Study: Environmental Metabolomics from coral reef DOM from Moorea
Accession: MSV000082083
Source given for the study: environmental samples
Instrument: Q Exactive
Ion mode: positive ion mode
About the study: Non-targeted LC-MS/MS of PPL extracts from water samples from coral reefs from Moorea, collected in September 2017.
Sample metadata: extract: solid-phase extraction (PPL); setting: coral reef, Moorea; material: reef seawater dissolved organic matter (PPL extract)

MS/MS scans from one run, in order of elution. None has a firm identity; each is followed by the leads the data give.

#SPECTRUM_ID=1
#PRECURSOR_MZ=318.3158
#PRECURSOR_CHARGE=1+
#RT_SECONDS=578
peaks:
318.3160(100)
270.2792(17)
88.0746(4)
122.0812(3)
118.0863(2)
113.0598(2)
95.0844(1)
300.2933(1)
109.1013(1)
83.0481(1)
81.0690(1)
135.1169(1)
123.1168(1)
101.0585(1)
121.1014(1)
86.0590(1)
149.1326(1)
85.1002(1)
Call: By mass alone: 118.0863 C5H12NO2+, 113.0598 C6H9O2+, 109.1013 C8H13+.

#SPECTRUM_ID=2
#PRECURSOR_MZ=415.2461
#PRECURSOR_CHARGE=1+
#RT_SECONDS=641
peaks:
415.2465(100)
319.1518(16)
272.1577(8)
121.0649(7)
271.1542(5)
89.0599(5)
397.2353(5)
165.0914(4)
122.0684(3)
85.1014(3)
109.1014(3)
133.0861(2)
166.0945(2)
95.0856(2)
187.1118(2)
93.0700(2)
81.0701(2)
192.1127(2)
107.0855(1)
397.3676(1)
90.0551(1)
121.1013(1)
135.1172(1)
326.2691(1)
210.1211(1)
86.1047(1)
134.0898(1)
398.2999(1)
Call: By mass alone: 165.0914 C10H13O2+, 135.1172 C10H15+, 133.0861 C6H13O3+, 121.1013 C9H13+, 121.0649 C8H9O+, 109.1014 C8H13+, 107.0855 C8H11+, 95.0856 C7H11+, 93.0700 C7H9+, 90.0551 C3H8NO2+, 89.0599 C4H9O2+, 85.1014 C6H13+, 81.0701 C6H9+. Possible markers: 89.0599 (polyethylene glycol unit).

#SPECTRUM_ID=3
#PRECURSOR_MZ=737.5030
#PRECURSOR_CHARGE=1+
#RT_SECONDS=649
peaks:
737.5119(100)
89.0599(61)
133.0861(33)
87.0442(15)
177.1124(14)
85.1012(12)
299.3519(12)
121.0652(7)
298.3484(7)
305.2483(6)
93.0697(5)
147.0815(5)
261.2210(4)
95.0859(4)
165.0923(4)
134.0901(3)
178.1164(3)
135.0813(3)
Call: By mass alone: 133.0861 C6H13O3+, 121.0652 C8H9O+, 95.0859 C7H11+, 93.0697 C7H9+, 89.0599 C4H9O2+, 87.0442 C4H7O2+, 85.1012 C6H13+. Possible markers: 133.0861 (polyethylene glycol unit), 89.0599 (polyethylene glycol unit).

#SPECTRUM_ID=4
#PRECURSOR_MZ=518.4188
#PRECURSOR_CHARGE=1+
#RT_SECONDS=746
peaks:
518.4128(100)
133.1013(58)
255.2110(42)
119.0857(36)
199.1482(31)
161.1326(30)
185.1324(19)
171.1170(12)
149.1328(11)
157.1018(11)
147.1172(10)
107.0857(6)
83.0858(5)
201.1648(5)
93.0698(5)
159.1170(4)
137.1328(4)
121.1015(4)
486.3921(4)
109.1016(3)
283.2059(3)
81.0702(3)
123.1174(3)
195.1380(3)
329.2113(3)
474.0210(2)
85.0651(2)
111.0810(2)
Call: By mass alone: 171.1170 C13H15+, 161.1326 C12H17+, 159.1170 C12H15+, 157.1018 C12H13+, 149.1328 C11H17+, 147.1172 C11H15+, 137.1328 C10H17+, 133.1013 C10H13+, 121.1015 C9H13+, 119.0857 C9H11+, 109.1016 C8H13+, 107.0857 C8H11+, 93.0698 C7H9+, 83.0858 C6H11+, 81.0702 C6H9+.

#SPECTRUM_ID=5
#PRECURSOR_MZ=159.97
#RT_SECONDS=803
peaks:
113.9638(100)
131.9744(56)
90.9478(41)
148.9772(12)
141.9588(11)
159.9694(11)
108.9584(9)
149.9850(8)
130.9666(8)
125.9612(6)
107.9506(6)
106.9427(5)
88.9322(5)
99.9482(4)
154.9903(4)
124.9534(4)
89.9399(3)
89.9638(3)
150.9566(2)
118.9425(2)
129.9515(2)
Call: Likely inorganic or metal-containing ion. Confidence 0.80.
